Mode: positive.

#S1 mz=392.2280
57.0699,12.1 = C4H9+
71.0854,11.9 = C5H11+
88.1120,17.6 = C5H14N+
97.0644,4.6 = C6H9O+
111.0801,3.9
149.0231,100.0 = C8H5O3+
150.0266,41.3
167.0338,10.3 = C8H7O4+
168.0374,4.8
ID: Tentative composition C18H34NO8+. Another ion of the same compound would help confirm this. Confidence 0.65. The spectrum may be mixed. Eluted at 16.9 min. Collision energy 30.

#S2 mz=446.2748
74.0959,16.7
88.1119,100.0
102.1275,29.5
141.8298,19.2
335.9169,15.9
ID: Small ions: 102.1275 C6H16N+, 88.1119 C5H14N+, 74.0959 C4H12N+. Candidate ion formulas, none certain: C22H40NO8+ 0.81. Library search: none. The spectrum may be mixed. Eluted at 16.9 min. Collision energy 30.

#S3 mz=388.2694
88.1119,100.0 = C5H14N+
90.9249,10.7
99.9248,10.1
232.7849,9.9
ID: Tentative composition C20H38NO6+. Another ion of the same compound would help confirm this. Confidence 0.69. The spectrum may be mixed. Eluted at 16.9 min. Collision energy 30.

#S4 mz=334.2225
67.0412,40.7
97.0644,100.0 = C6H9O+
101.0599,53.7 = C5H9O2+
111.0803,55.1 = C7H11O+
113.0597,68.8 = C6H9O2+
ID: Tentative composition C16H32NO6+. Confidence 0.70. The spectrum may be mixed. Eluted at 16.9 min. Collision energy 30.

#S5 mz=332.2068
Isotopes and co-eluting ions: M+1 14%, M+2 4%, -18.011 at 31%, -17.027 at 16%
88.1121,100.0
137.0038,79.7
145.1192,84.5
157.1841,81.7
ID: Tentative composition C16H30NO6+. A better scan would help confirm this. Some main peaks are unassigned, so the spectrum may be mixed. Eluted at 16.9 min. Collision energy 30.

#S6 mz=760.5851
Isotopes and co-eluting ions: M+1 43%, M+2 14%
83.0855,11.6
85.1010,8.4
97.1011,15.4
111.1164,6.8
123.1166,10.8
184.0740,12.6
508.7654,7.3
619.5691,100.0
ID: Tentative composition C42H83NO8P+. A better scan would help confirm this. Eluted at 16.9 min. Collision energy 30.

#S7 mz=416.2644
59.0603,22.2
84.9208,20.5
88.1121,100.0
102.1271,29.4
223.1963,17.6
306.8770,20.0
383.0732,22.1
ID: Small ions: 88.1121 C5H14N+, 59.0603 C2H7N2+. Formula: undetermined. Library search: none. The spectrum may be mixed. Eluted at 16.9 min. Collision energy 30.

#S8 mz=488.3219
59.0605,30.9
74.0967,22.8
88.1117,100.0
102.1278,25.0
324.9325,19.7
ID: Small ions: 102.1278 C6H16N+, 88.1117 C5H14N+, 74.0967 C4H12N+, 59.0605 C2H7N2+. Formula: undetermined. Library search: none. The spectrum may be mixed. Eluted at 16.9 min. Collision energy 30.

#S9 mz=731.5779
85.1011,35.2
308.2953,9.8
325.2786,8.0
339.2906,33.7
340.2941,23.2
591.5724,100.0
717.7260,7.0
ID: Ion formula C41H81NO7P+; adduct and structure open. What was isolated is the M+1 isotope of that ion. Eluted at 16.9 min. Collision energy 30.

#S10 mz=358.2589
56.9724,24.0
88.1120,100.0 = C5H14N+
102.1277,44.9 = C6H16N+
177.1959,24.6
ID: Tentative composition C19H36NO5+. Another ion of the same compound would help confirm this. Confidence 0.78. The spectrum may be mixed. Eluted at 17.0 min. Collision energy 30.

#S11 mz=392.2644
57.0699,9.3 = C4H9+
71.0856,12.1 = C5H11+
88.1121,10.7 = C5H14N+
97.0644,3.3
149.0232,100.0 = C8H5O3+
150.0264,37.1
167.0337,13.7 = C8H7O4+
168.0368,4.8
ID: Tentative composition C19H38NO7+. Another ion of the same compound would help confirm this. Confidence 0.70. The spectrum may be mixed. Eluted at 16.9 min. Collision energy 30.

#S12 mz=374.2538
59.0601,35.1
74.0964,46.3 = C4H12N+
88.1119,100.0 = C5H14N+
129.1208,30.8
202.0450,32.1
267.7995,29.5
ID: Tentative composition C19H36NO6+. A better scan would help confirm this. Confidence 0.86. The spectrum may be mixed. Eluted at 16.9 min. Collision energy 30.

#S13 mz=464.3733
74.0964,100.0 = C4H12N+
88.0438,21.1
88.1121,20.9 = C5H14N+
97.0638,17.8 = C6H9O+
123.0813,16.3
183.8420,18.4
253.2496,16.7
281.9688,15.8
359.7139,17.9
ID: Tentative composition C28H50NO4+. Confidence 0.59. The spectrum may be mixed. Eluted at 16.9 min. Collision energy 30.

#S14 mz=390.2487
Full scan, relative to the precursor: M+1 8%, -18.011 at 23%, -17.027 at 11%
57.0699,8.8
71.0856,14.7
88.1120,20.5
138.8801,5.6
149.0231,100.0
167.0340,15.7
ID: Small ions: 88.1120 C5H14N+, 71.0856 C5H11+, 57.0699 C4H9+. Formula: undetermined. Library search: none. Eluted at 16.9 min. Collision energy 30.

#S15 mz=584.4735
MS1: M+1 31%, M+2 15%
69.9118,25.2
88.1123,39.2
89.0597,100.0 = C4H9O2+
133.0862,76.5 = C6H13O3+
145.9070,31.9
177.1118,40.4 = C8H17O4+
262.8822,33.3
425.1793,39.9
503.6974,31.5
ID: Tentative composition C30H66NO9+. Confidence 0.57. Eluted at 17.0 min. Collision energy 30.

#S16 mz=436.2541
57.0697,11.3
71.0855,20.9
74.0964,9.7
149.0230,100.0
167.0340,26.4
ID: Small ions: 74.0964 C4H12N+, 71.0855 C5H11+, 57.0697 C4H9+. Formula: undetermined. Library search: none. The spectrum may be mixed. Eluted at 16.9 min. Collision energy 30.

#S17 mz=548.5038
59.0603,38.7
74.0962,23.0
88.1120,81.0
102.1279,28.1
107.0490,92.0 = C7H7O+
123.0805,22.4 = C8H11O+
149.0596,100.0 = C9H9O2+
167.0703,27.3 = C9H11O3+
256.9124,20.7
292.2058,20.3
ID: Ion formula C35H66NO3+; adduct and structure open. Likely class: Fatty Acyls. A better scan would help confirm this. Confidence 0.97. The spectrum may be mixed. Eluted at 16.9 min. Collision energy 30.

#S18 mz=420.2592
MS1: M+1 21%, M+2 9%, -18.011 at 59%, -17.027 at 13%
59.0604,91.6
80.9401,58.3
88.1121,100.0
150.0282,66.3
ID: Tentative composition C20H38NO8+. A better scan would help confirm this. Some main peaks are unassigned, so the spectrum may be mixed. Eluted at 17.0 min. Collision energy 30.

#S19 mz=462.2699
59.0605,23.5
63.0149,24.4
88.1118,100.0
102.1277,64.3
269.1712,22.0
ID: Small ions: 102.1277 C6H16N+, 88.1118 C5H14N+, 59.0605 C2H7N2+. Formula: undetermined. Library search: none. The spectrum may be mixed. Eluted at 16.9 min. Collision energy 30.

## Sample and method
Source: Caenorhabditis elegans
Instrument: Thermo Orbitrap ID-X Tribrid
Sample: medium: NGM plates with OP50, 51 mM NaCl; method: positive mode lipidomics, C18; material: whole worms (day 1 adults); genotype: osm-8(dr170) mutant; time: day 1 adult; sample source: C.Elegans tissue
Study: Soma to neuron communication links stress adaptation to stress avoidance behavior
